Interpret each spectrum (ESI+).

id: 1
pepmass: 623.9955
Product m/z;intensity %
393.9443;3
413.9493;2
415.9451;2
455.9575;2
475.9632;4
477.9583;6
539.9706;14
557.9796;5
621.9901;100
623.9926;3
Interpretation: Reads as inorganic or metal-containing ion. tR 11.8 min.

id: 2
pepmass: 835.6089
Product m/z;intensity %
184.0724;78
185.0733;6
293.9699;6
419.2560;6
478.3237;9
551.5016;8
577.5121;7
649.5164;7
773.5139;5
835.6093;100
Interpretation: Tentatively the lipid PC 40:6 (C48H84NO8P, [M+H]+). What was isolated is the M+1 isotope of that ion. tR 12.0 min.

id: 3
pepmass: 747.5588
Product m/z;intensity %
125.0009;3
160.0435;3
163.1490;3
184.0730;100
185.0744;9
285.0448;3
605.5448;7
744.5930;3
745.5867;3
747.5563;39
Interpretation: Best ion formula, uncertain: C40H80N2O8P+. A better scan would help confirm this. tR 12.2 min.
Peak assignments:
747.5563 = precursor
184.0730 = C5H15NO4P+

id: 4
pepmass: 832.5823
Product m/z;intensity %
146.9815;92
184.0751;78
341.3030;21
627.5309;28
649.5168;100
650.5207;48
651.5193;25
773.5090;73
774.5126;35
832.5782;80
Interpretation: Best ion formula, uncertain: C46H84NNaO8P+. Class: Glycerophospholipids. tR 12.2 min.
Peak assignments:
832.5782 = precursor
773.5090 = C43H75NaO8P+ (loss of C3H9N)
341.3030 = C21H41O3+
184.0751 = C12H10NO+
146.9815 = C2H5NaO4P+

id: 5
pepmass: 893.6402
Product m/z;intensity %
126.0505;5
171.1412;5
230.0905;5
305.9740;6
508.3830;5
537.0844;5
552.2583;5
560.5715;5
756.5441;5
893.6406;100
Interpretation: Best ion formula, uncertain: C50H95KO8P+. This ion alone may not settle the call. tR 12.3 min.

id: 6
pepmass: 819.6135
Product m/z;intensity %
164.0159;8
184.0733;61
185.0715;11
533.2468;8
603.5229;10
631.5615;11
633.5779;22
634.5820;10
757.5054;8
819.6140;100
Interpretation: Tentatively the lipid PC 36:2;O (C44H84NO9P, [M+NH4]+). A better scan would help confirm this. tR 12.8 min.
Peak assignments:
819.6140 = precursor
184.0733 = C5H15NO4P+

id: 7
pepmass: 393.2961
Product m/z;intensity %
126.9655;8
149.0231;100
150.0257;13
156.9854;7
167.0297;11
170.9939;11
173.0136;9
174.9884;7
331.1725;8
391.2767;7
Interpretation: Best ion formula, uncertain: C22H42NaO4+. A better scan would help confirm this. tR 12.8 min.

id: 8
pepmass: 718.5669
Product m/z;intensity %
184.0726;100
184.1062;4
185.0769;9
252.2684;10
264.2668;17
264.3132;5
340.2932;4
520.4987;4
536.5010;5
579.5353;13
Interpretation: Likely the lipid PC O-32:1 (C40H80NO7P, [M+H]+). A better scan would help confirm this. tR 12.8 min.
Peak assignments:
579.5353 = C37H71O4+
536.5010 = C34H66NO3+
264.2668 = C18H34N+
252.2684 = C17H34N+
184.0726 = C5H15NO4P+

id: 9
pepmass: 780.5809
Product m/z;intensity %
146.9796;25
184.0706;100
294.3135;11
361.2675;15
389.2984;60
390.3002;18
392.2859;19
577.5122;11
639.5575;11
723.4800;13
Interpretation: Best ion formula, uncertain: C45H83NO7P+. A better scan would help confirm this. tR 13.0 min.

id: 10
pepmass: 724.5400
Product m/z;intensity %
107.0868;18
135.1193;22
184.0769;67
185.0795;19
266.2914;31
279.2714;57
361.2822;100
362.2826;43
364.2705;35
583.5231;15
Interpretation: Precursor loses C2H8NO4P to 583.5231. tR 13.5 min.

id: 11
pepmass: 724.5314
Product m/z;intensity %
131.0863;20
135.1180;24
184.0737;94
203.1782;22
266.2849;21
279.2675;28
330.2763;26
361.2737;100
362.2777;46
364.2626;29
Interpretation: Best ion formula, uncertain: C41H75NO7P+. Class: Glycerophospholipids. A better scan would help confirm this. tR 13.5 min.
Peak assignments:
361.2737 = C23H37O3+
330.2763 = C22H36NO+
279.2675 = C19H35O+
266.2849 = C18H36N+
203.1782 = C15H23+
131.0863 = C10H11+

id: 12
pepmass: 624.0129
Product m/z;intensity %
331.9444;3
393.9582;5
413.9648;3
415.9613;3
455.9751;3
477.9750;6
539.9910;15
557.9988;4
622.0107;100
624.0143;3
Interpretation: Reads as inorganic or metal-containing ion. tR 13.7 min.

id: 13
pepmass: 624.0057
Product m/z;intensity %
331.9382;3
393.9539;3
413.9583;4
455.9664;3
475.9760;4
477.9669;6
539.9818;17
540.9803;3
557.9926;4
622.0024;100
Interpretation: Reads as inorganic or metal-containing ion. tR 14.2 min.

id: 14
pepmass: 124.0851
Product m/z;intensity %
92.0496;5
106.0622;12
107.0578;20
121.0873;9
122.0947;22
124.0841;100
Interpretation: Best ion formula, uncertain: C4H11N3Na+. A better scan would help confirm this. tR 16.2 min.

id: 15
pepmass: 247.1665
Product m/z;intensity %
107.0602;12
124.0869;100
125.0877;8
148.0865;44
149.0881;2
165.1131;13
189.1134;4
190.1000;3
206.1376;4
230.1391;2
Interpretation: Best ion formula, uncertain: C12H19N6+. tR 16.3 min.
Peak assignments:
189.1134 = C10H13N4+ (loss of C2H6N2)
165.1131 = C8H13N4+ (loss of C4H6N2)
148.0865 = C8H10N3+ (loss of C4H9N3)
124.0869 = C6H10N3+
107.0602 = C6H7N2+

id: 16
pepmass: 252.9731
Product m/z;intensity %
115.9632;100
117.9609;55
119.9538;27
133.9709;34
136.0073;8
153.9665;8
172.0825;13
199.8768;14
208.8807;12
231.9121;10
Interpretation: Reads as inorganic or metal-containing ion. A better scan would help confirm this. tR 16.3 min.

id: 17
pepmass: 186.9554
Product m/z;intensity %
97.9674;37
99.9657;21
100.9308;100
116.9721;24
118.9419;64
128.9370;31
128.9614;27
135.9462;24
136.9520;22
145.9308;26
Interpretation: Reads as inorganic or metal-containing ion. A better scan would help confirm this. tR 16.6 min.

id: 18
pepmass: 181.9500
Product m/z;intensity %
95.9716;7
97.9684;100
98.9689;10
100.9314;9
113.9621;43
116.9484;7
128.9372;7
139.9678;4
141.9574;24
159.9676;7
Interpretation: Reads as inorganic or metal-containing ion. tR 16.7 min.

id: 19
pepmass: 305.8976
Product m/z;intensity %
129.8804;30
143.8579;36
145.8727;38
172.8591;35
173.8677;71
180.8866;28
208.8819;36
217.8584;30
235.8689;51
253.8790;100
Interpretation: Reads as inorganic or metal-containing ion. A better scan would help confirm this. tR 16.8 min.

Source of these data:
Source: Homo sapiens
MS platform: maXis
Preparation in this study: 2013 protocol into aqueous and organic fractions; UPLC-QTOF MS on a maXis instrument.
Method: aqueous extract, maXis
Material: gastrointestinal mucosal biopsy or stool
Dataset: Human dataset
Keywords: Human, Gastrointestinal tract
